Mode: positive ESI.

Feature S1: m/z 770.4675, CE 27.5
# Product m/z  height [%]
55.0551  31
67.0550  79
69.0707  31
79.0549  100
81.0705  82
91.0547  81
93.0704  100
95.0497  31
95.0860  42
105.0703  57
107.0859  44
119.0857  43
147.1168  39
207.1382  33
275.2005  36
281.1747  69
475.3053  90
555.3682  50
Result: Fragments with one fitting formula: 147.1168 C11H15+, 119.0857 C9H11+, 107.0859 C8H11+, 105.0703 C8H9+, 95.0860 C7H11+, 95.0497 C6H7O+, 93.0704 C7H9+, 91.0547 C7H7+. Possible markers: 91.0547 (benzyl or tropylium). No formula scored well. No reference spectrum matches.

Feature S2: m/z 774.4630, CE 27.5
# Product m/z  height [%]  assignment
55.0550  36  C4H7+
67.0550  81  C5H7+
79.0549  79  C6H7+
81.0341  67  C5H5O+
81.0705  89  C6H9+
83.0861  35  C6H11+
91.0547  100  C7H7+
93.0703  81  C7H9+
95.0496  43  C6H7O+
95.0860  47  C7H11+
105.0702  77  C8H9+
107.0859  40  C8H11+
119.0857  63  C9H11+
133.1012  46  C10H13+
147.1166  40  C11H15+
193.1223  54  C12H17O2+
211.1326  55  C12H19O3+
285.1694  47  C15H25O5+
Result: Ion C39H68NO14+, likely [M+NH4]+ of C39H64O14; structure open. Estimated probability 0.81.

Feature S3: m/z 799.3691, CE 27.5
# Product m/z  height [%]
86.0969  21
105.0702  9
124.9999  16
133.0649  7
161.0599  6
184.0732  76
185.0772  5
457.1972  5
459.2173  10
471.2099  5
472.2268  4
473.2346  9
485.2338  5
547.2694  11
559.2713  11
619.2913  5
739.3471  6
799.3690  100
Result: Fragments with one fitting formula: 105.0702 C8H9+, 86.0969 C5H12N+. No formula scored well. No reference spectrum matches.

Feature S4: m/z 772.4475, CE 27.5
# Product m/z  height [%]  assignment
55.0551  58  C4H7+
67.0550  91  C5H7+
69.0707  52  C5H9+
79.0549  88  C6H7+
81.0342  61  C5H5O+
81.0706  98  C6H9+
83.0862  47  C6H11+
91.0548  81  C7H7+
93.0704  91  C7H9+
105.0703  68  C8H9+
107.0859  57  C8H11+
119.0858  55  C9H11+
283.1539  92  C15H23O5+
291.1954  100  C18H27O3+
365.2325  49  C21H33O5+
477.2848  94  C27H41O7+
557.3473  78
575.3572  64  C33H51O8+ (loss of C6H15NO6)
Result: Ion C39H66NO14+, likely [M+NH4]+ of C39H62O14; structure open. Estimated probability 0.81.

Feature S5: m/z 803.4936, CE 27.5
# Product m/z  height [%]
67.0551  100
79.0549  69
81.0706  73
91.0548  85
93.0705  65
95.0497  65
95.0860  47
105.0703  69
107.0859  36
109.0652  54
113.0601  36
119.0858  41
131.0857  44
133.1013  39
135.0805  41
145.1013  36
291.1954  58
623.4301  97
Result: Precursor loses C6H12O6 to 623.4301. Fragments with one fitting formula: 145.1013 C11H13+, 135.0805 C9H11O+, 133.1013 C10H13+, 131.0857 C10H11+, 119.0858 C9H11+, 113.0601 C6H9O2+, 109.0652 C7H9O+, 107.0859 C8H11+, 105.0703 C8H9+, 95.0860 C7H11+, 95.0497 C6H7O+, 93.0705 C7H9+. No formula scored well. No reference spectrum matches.

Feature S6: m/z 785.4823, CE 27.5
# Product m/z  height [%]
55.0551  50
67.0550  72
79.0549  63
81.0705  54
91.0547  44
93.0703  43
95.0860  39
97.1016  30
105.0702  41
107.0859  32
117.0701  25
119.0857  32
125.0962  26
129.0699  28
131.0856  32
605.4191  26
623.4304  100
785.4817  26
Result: Precursor loses C6H10O5 to 623.4304, C6H12O6 to 605.4191. Fragments with one fitting formula: 131.0856 C10H11+, 129.0699 C10H9+, 125.0962 C8H13O+, 119.0857 C9H11+, 117.0701 C9H9+, 107.0859 C8H11+, 105.0702 C8H9+, 97.1016 C7H13+, 95.0860 C7H11+, 93.0703 C7H9+, 91.0547 C7H7+. Possible markers: 91.0547 (benzyl or tropylium). No formula scored well. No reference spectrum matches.

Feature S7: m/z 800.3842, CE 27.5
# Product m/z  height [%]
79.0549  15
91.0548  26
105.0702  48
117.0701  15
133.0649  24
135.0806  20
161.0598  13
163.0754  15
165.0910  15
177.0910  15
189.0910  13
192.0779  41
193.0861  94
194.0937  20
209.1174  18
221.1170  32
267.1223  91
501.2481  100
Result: Fragments with one fitting formula: 135.0806 C9H11O+, 117.0701 C9H9+, 105.0702 C8H9+, 91.0548 C7H7+. Possible markers: 91.0548 (benzyl or tropylium). No formula scored well. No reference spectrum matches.

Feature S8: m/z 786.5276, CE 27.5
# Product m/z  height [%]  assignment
60.0816  6  C3H10N+
86.0970  28  C5H12N+
125.0001  19  C2H6O4P+
184.0734  100  C5H15NO4P+
786.5278  6  precursor
Result: Probably PC 34:4;O2, C42H76NO10P, as [M+H]+. Estimated probability 0.80.

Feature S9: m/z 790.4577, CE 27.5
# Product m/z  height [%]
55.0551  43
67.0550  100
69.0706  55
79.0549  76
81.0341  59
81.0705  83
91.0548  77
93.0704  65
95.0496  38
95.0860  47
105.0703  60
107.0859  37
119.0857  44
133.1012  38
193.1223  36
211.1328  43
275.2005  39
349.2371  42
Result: Fragments with one fitting formula: 133.1012 C10H13+, 119.0857 C9H11+, 107.0859 C8H11+, 105.0703 C8H9+, 95.0860 C7H11+, 95.0496 C6H7O+, 93.0704 C7H9+, 91.0548 C7H7+. Possible markers: 91.0548 (benzyl or tropylium). No formula scored well. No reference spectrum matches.

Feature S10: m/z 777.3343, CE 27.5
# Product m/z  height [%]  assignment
110.0968  33  C7H12N+
138.0915  44  C8H12NO+
166.0863  43  C9H12NO2+
239.1181  42  C15H15N2O+
251.1180  33  C16H15N2O+
265.1336  35  C17H17N2O+
281.1284  42  C17H17N2O2+
285.1237  32  C16H17N2O3+
299.1390  31  C17H19N2O3+
309.1234  35  C18H17N2O3+
311.1393  30  C18H19N2O3+
371.1607  33  C20H23N2O5+
417.1664  30  C21H25N2O7+
459.1766  76  C23H27N2O8+
580.2289  77  C30H34N3O9+ (loss of C10H15NO3)
592.2291  52  C31H34N3O9+ (loss of C9H15NO3)
612.2552  95  C31H38N3O10+ (loss of C9H11NO2)
624.2551  100  C32H38N3O10+ (loss of C8H11NO2)
Result: Best ion formula, uncertain: C40H49N4O12+. Estimated probability 0.59.

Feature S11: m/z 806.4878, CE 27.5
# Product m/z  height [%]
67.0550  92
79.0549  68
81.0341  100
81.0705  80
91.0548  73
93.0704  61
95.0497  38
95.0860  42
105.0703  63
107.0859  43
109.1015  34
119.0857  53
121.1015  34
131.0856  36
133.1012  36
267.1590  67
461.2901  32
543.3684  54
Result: Fragments with one fitting formula: 133.1012 C10H13+, 131.0856 C10H11+, 121.1015 C9H13+, 119.0857 C9H11+, 109.1015 C8H13+, 107.0859 C8H11+, 105.0703 C8H9+, 95.0860 C7H11+, 95.0497 C6H7O+, 93.0704 C7H9+, 91.0548 C7H7+. Possible markers: 91.0548 (benzyl or tropylium). No formula scored well. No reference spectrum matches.

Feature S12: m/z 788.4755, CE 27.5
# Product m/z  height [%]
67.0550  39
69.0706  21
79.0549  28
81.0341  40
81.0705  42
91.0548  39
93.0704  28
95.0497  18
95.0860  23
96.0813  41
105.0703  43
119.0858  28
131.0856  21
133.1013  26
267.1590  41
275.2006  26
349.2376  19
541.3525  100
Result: Fragments with one fitting formula: 133.1013 C10H13+, 131.0856 C10H11+, 119.0858 C9H11+, 105.0703 C8H9+, 96.0813 C6H10N+, 95.0860 C7H11+, 95.0497 C6H7O+, 93.0704 C7H9+, 91.0548 C7H7+. Possible markers: 91.0548 (benzyl or tropylium). No formula scored well. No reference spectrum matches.

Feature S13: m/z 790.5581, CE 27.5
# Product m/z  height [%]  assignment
60.0816  10  C3H10N+
71.0737  6
86.0970  49  C5H12N+
98.9847  6  H4O4P+
125.0000  36  C2H6O4P+
184.0733  100  C5H15NO4P+
Result: Tentatively the lipid PC 34:2;O2 (C42H80NO10P, [M+H]+). Estimated probability 0.64.

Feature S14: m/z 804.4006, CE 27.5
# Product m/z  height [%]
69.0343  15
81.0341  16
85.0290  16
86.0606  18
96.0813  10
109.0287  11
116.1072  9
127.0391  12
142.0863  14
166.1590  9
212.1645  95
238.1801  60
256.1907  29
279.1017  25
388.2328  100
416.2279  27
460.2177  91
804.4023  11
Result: Fragments with one fitting formula: 166.1590 C11H20N+, 142.0863 C7H12NO2+, 127.0391 C6H7O3+, 116.1072 C6H14NO+, 109.0287 C6H5O2+, 96.0813 C6H10N+. No formula scored well. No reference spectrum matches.

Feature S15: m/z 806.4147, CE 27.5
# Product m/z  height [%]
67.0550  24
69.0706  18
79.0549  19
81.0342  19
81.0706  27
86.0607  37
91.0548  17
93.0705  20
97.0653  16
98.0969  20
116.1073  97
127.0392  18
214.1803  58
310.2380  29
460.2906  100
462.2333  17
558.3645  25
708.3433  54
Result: Fragments with one fitting formula: 127.0392 C6H7O3+, 116.1073 C6H14NO+, 98.0969 C6H12N+, 97.0653 C6H9O+, 91.0548 C7H7+. Possible markers: 91.0548 (benzyl or tropylium). No formula scored well. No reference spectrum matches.

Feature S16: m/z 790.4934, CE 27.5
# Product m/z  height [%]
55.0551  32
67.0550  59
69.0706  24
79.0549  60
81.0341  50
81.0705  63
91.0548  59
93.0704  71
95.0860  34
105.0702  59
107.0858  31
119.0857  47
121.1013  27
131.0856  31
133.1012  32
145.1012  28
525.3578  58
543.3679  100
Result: Fragments with one fitting formula: 145.1012 C11H13+, 133.1012 C10H13+, 131.0856 C10H11+, 121.1013 C9H13+, 119.0857 C9H11+, 107.0858 C8H11+, 105.0702 C8H9+, 95.0860 C7H11+, 93.0704 C7H9+, 91.0548 C7H7+. Possible markers: 91.0548 (benzyl or tropylium). No formula scored well. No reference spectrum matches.

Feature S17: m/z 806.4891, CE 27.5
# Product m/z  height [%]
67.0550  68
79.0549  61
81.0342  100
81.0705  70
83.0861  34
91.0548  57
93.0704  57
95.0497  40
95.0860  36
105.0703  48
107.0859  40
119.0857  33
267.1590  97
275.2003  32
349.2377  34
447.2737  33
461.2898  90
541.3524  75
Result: Fragments with one fitting formula: 119.0857 C9H11+, 107.0859 C8H11+, 105.0703 C8H9+, 95.0860 C7H11+, 95.0497 C6H7O+, 93.0704 C7H9+, 91.0548 C7H7+. Possible markers: 91.0548 (benzyl or tropylium). No formula scored well. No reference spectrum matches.

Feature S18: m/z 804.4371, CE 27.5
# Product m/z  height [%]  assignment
57.0343  20  C3H5O+
67.0550  71  C5H7+
79.0549  36  C6H7+
81.0341  18  C5H5O+
81.0705  38  C6H9+
83.0498  18  C5H7O+
83.0861  17  C6H11+
85.0290  17  C4H5O2+
91.0547  24  C7H7+
93.0704  32  C7H9+
107.0859  21  C8H11+
109.1015  46  C8H13+
145.1011  20  C11H13+
163.1117  31  C11H15O+
229.1434  52  C12H21O4+
283.1538  100  C15H23O5+
437.2532  36  C24H37O7+
607.3475  26  C33H51O10+ (loss of C6H15NO6)
Result: Best ion formula, uncertain: C39H66NO16+. Estimated probability 0.59.

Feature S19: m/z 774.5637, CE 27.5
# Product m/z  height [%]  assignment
60.0816  6  C3H10N+
86.0970  29  C5H12N+
124.9999  19  C2H6O4P+
184.0733  100  C5H15NO4P+
Result: Ion C42H81NO9P+, likely [M+H]+ of C42H80NO9P; structure open. Estimated probability 0.88.

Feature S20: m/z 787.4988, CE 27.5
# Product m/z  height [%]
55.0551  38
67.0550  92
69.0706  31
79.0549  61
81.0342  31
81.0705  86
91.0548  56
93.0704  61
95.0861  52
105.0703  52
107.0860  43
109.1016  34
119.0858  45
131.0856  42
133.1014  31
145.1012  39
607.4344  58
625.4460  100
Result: Precursor loses C6H10O5 to 625.4460. Fragments with one fitting formula: 145.1012 C11H13+, 133.1014 C10H13+, 131.0856 C10H11+, 119.0858 C9H11+, 109.1016 C8H13+, 107.0860 C8H11+, 105.0703 C8H9+, 95.0861 C7H11+, 93.0704 C7H9+. No formula scored well. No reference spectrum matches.

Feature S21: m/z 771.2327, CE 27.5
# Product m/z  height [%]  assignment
71.0499  10  C4H7O+
85.0290  13  C4H5O2+
317.0653  100  C16H13O7+
Result: Tentatively COc1cc(-c2oc3cc(OC4OC(COC5OC(C)C(O)C(O)C5O)C(O)C(O)C4O)cc(O)c3c(=O)c2OC2OC(C)C(O)C(O)C2O)ccc1O or a related isomer (C34H42O20, [M+H]+). Estimated probability 0.52.

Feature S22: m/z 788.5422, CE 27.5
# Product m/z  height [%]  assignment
60.0816  6  C3H10N+
86.0970  32  C5H12N+
125.0000  22  C2H6O4P+
184.0733  100  C5H15NO4P+
788.5425  5  precursor
Result: Probably PS 36:2, C42H78NO10P, as [M+H]+. Estimated probability 0.84.

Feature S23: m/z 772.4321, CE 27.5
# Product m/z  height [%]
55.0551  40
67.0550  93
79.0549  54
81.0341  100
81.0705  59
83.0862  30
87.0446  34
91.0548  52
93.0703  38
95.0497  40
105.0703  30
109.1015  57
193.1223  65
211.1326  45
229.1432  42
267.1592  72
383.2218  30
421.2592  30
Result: Fragments with one fitting formula: 109.1015 C8H13+, 105.0703 C8H9+, 95.0497 C6H7O+, 93.0703 C7H9+, 87.0446 C4H7O2+. No formula scored well. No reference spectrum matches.

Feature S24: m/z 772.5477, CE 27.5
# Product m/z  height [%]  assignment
60.0816  6  C3H10N+
86.0969  29  C5H12N+
124.9999  19  C2H6O4P+
184.0732  100  C5H15NO4P+
Result: Probably PC 34:3;O, C42H78NO9P, as [M+H]+. Estimated probability 0.87.

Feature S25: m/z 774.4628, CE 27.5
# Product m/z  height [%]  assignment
60.0452  66
67.0550  82  C5H7+
69.0706  46  C5H9+
79.0549  79  C6H7+
81.0341  83  C5H5O+
81.0705  97  C6H9+
91.0548  81  C7H7+
93.0704  70  C7H9+
105.0702  66  C8H9+
107.0859  46  C8H11+
119.0858  43  C9H11+
193.1224  53  C12H17O2+
211.1327  74  C12H19O3+
275.2006  42  C18H27O2+
285.1694  59  C15H25O5+
316.2845  100  C18H38NO3+
479.3005  58  C27H43O7+
559.3627  48
Result: Best ion formula, uncertain: C39H68NO14+. Estimated probability 0.81.

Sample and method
Species named by the depositors: Liriodendron chinense
Mass spectrometer: Q Exactive
Dataset: Reference metabolome of Liriodendron chinense, several tissues, redundant spectra removed
